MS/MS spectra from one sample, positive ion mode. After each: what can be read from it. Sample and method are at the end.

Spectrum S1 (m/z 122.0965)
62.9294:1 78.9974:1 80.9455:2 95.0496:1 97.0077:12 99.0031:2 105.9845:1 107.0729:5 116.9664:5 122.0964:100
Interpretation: Likely formula C8H11N ([M+H]+, ion C8H12N+). RT = 1.5 min

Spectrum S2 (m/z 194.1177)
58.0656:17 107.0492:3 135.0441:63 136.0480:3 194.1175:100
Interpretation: Tentatively (4-carboxyphenyl)methyl-trimethylazanium, C[N+](C)(C)Cc1ccc(C(=O)O)cc1 (C11H16NO2, [M]+). RT = 1.4 min.
Ranked candidates for C11H16NO2 [M]+: (4-carboxyphenyl)methyl-trimethylazanium, C[N+](C)(C)Cc1ccc(C(=O)O)cc1 0.58 | (3-carboxyphenyl)methyl-trimethylazanium, C[N+](C)(C)Cc1cccc(C(=O)O)c1 0.06 | something else 0.36
Fragment ions: 194.1175: precursor | 135.0441: C8H7O2+ (loss of C3H9N) | 107.0492: C7H7O+ (loss of C4H9NO) | 58.0656: C3H8N+

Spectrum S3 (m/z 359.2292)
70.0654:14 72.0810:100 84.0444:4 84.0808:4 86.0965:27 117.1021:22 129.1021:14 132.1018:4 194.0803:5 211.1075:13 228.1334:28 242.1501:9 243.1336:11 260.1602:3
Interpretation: Tentatively Val-Gln-Ile, CCC(C)C(NC(=O)C(CCC(N)=O)NC(=O)C(N)C(C)C)C(=O)O or a related isomer (C16H30N4O5, [M+H]+). Likely class: Carboxylic acids and derivatives. RT = 2.3 min.
Ranked candidates for C16H30N4O5 [M+H]+: Val-Gln-Ile, CCC(C)C(NC(=O)C(CCC(N)=O)NC(=O)C(N)C(C)C)C(=O)O 0.16 | Val-Gln-Leu, CC(C)CC(NC(=O)C(CCC(N)=O)NC(=O)C(N)C(C)C)C(=O)O 0.13 | something else 0.71
Fragment ions: 243.1336: C11H19N2O4+ | 242.1501: C11H20N3O3+ | 228.1334: C10H18N3O3+ | 211.1075: C10H15N2O3+ | 194.0803: C10H12NO3+ | 129.1021: C6H13N2O+ | 117.1021: C5H13N2O+ | 86.0965: C5H12N+ | 84.0808: C5H10N+ | 72.0810: C4H10N+ | 70.0654: C4H8N+

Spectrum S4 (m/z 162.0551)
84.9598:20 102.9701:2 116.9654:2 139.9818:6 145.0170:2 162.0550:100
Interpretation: Best ion formula, uncertain: C9H8NO2+. A better scan would help confirm this. RT = 1.1 min

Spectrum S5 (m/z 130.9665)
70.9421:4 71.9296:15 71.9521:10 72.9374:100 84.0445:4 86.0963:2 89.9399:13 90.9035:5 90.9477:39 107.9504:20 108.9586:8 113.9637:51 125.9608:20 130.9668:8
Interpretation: Reads as inorganic or metal-containing ion. RT = 1.4 min

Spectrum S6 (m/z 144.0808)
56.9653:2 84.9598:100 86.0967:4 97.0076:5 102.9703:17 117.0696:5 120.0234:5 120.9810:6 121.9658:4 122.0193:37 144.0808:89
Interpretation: Reads as inorganic or metal-containing ion. A better scan would help confirm this. RT = 1.2 min

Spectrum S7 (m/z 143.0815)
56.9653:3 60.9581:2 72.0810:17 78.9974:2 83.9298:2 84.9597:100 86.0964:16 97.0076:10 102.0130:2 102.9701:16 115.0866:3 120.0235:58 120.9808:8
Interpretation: Best ion formula, uncertain: C6H11N2O2+. Much of the strong signal is not assigned to this ion. RT = 2.1 min

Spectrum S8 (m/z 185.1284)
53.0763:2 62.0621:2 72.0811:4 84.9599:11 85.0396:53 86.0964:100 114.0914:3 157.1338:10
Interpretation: Likely formula C9H16N2O2 ([M+H]+, ion C9H17N2O2+). A better scan would help confirm this. RT = 2.0 min.
Fragment ions: 157.1338: C8H17N2O+ (loss of CO) | 86.0964: C5H12N+ (loss of C4H5NO2) | 85.0396: C3H5N2O+

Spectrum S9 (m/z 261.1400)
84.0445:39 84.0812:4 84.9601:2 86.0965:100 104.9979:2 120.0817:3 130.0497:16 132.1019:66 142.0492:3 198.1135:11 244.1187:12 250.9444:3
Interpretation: Small ions: 86.0965 C5H12N+, 84.0445 C4H6NO+. No confident formula. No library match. RT = 1.0 min

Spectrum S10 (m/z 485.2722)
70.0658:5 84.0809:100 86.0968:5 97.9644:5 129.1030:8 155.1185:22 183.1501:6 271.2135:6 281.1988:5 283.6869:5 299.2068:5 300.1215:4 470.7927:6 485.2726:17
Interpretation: Best ion formula, uncertain: C21H37N6O7+. The call may need more than this one scan. RT = 2.0 min.
Fragment ions: 485.2726: precursor | 299.2068: C14H27N4O3+ | 271.2135: C13H27N4O2+ | 183.1501: C10H19N2O+ | 155.1185: C8H15N2O+ | 129.1030: C6H13N2O+ | 86.0968: C5H12N+ | 84.0809: C5H10N+ | 70.0658: C4H8N+

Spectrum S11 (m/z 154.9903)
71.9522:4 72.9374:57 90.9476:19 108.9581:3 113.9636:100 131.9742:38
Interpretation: Reads as inorganic or metal-containing ion. RT = 2.3 min

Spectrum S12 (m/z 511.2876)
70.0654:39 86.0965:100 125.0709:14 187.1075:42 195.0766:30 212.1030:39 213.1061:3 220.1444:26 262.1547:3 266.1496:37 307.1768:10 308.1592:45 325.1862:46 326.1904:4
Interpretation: Small ions: 125.0709 C6H9N2O+, 86.0965 C5H12N+, 70.0654 C4H8N+. Candidate ion formulas, none certain: C23H39N6O7+ (100% of fragment height). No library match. RT = 2.3 min

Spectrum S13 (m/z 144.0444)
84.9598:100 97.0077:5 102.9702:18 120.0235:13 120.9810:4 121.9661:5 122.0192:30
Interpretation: Best ion formula, uncertain: C9H6NO+. Another ion of the same compound would help confirm this. Much of the strong signal is not assigned to this ion. RT = 1.5 min

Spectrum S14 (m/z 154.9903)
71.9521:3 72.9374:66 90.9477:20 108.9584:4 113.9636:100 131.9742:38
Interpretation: Reads as inorganic or metal-containing ion. RT = 1.2 min

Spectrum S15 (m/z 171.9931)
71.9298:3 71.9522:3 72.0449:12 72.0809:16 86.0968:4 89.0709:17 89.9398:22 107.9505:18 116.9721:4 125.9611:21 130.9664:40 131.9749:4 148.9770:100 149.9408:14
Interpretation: Reads as inorganic or metal-containing ion. RT = 1.1 min

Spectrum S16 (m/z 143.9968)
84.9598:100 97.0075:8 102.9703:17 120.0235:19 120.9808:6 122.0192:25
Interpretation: Reads as inorganic or metal-containing ion. A better scan would help confirm this. RT = 1.4 min

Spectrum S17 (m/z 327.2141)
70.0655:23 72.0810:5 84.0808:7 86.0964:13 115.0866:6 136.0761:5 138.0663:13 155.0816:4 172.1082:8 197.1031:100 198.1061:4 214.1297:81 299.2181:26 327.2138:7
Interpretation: Small ions: 172.1082 C7H14N3O2+, 138.0663 C6H8N3O+, 136.0761 C8H10NO+, 115.0866 C5H11N2O+, 86.0964 C5H12N+, 84.0808 C5H10N+, 72.0810 C4H10N+, 70.0655 C4H8N+. Candidate ion formulas, none certain: C14H27N6O3+ (88% of fragment height). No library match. RT = 2.2 min

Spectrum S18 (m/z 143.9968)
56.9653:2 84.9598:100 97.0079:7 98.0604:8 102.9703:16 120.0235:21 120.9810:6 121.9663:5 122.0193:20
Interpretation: Reads as inorganic or metal-containing ion. A better scan would help confirm this. RT = 1.0 min

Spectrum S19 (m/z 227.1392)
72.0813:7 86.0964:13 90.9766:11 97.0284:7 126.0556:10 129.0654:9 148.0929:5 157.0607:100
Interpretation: Likely pentobarbital, CCCC(C)C1(CC)C(=O)NC(=O)NC1=O (C11H18N2O3, [M+H]+). RT = 1.2 min.
Ranked candidates for C11H18N2O3 [M+H]+: pentobarbital, CCCC(C)C1(CC)C(=O)NC(=O)NC1=O 0.76 | 5-ethyl-5-pentan-3-yl-1,3-diazinane-2,4,6-trione, CCC(CC)C1(CC)C(=O)NC(=O)NC1=O 0.05 | something else 0.19
Fragment ions: 157.0607: C6H9N2O3+ (loss of C5H10) | 129.0654: C5H9N2O2+ (loss of C6H10O) | 126.0556: C6H8NO2+ | 97.0284: C5H5O2+ | 86.0964: C5H12N+ | 72.0813: C4H10N+

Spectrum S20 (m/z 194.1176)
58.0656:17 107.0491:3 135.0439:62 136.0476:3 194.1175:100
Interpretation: Tentatively (4-carboxyphenyl)methyl-trimethylazanium, C[N+](C)(C)Cc1ccc(C(=O)O)cc1 (C11H16NO2, [M]+). RT = 1.9 min.
Ranked candidates for C11H16NO2 [M]+: (4-carboxyphenyl)methyl-trimethylazanium, C[N+](C)(C)Cc1ccc(C(=O)O)cc1 0.58 | (3-carboxyphenyl)methyl-trimethylazanium, C[N+](C)(C)Cc1cccc(C(=O)O)c1 0.06 | something else 0.36
Fragment ions: 194.1175: precursor | 135.0439: C8H7O2+ (loss of C3H9N) | 107.0491: C7H7O+ (loss of C4H9NO) | 58.0656: C3H8N+

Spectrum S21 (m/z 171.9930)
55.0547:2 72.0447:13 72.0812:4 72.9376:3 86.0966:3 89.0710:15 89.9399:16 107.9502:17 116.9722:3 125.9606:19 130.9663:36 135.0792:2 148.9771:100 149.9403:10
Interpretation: Reads as inorganic or metal-containing ion. RT = 1.8 min

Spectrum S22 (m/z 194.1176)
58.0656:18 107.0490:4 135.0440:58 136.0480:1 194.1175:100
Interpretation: Tentatively (4-carboxyphenyl)methyl-trimethylazanium, C[N+](C)(C)Cc1ccc(C(=O)O)cc1 (C11H16NO2, [M]+). RT = 1.1 min.
Ranked candidates for C11H16NO2 [M]+: (4-carboxyphenyl)methyl-trimethylazanium, C[N+](C)(C)Cc1ccc(C(=O)O)cc1 0.58 | (3-carboxyphenyl)methyl-trimethylazanium, C[N+](C)(C)Cc1cccc(C(=O)O)c1 0.06 | something else 0.36
Fragment ions: 194.1175: precursor | 135.0440: C8H7O2+ (loss of C3H9N) | 107.0490: C7H7O+ (loss of C4H9NO) | 58.0656: C3H8N+

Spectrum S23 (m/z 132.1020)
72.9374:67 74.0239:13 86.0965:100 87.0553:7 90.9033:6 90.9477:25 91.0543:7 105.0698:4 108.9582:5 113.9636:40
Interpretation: Likely formula C6H13NO2 ([M+H]+, ion C6H14NO2+). Much of the strong signal is not assigned to this ion. RT = 2.4 min

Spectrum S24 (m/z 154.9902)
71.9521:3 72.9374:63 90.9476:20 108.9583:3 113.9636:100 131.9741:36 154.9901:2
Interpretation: Reads as inorganic or metal-containing ion. RT = 1.8 min

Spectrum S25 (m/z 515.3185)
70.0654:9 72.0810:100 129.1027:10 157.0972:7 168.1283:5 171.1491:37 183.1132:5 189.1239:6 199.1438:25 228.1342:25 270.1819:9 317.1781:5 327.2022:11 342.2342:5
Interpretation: Likely formula C23H42N6O7 ([M+H]+, ion C23H43N6O7+). Likely class: Carboxylic acids and derivatives. RT = 2.0 min.
Ranked candidates for C23H42N6O7 [M+H]+: CC(NC(=O)C(NC(=O)C(C)NC(=O)CNC(=O)C(NC(=O)C(N)C(C)C)C(C)C)C(C)C)C(=O)O (in silico) 0.13 | something else 0.87
Fragment ions: 342.2342: C12H32N5O6+ | 327.2022: C15H27N4O4+ | 317.1781: C8H25N6O7+ | 270.1819: C13H24N3O3+ | 228.1342: C10H18N3O3+ | 199.1438: C10H19N2O2+ | 189.1239: C8H17N2O3+ | 183.1132: C9H15N2O2+ | 171.1491: C9H19N2O+ | 157.0972: C7H13N2O2+ | 129.1027: C6H13N2O+ | 72.0810: C4H10N+ | 70.0654: C4H8N+

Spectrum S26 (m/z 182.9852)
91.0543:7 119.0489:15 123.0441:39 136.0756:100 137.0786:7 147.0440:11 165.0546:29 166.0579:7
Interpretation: Reads as inorganic or metal-containing ion. A better scan would help confirm this. RT = 2.2 min

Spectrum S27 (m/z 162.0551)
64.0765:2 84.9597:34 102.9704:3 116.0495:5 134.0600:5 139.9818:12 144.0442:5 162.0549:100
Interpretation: Best ion formula, uncertain: C9H8NO2+. RT = 2.0 min

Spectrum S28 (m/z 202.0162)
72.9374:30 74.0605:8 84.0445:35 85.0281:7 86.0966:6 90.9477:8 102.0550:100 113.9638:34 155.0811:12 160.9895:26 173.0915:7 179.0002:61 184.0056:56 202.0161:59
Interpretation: Reads as iron adduct ion (FeC6H12NO3+). RT = 1.1 min

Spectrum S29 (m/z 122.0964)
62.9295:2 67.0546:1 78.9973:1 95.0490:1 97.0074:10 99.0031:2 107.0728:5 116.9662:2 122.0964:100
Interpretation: Likely formula C8H11N ([M+H]+, ion C8H12N+). RT = 1.1 min

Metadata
Organism: Rattus
Instrument: Q Exactive
Preparation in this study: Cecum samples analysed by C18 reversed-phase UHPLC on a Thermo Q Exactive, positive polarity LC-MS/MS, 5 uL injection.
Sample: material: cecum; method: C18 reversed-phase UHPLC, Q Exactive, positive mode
Title: SEED - Rat Cecum
Accession: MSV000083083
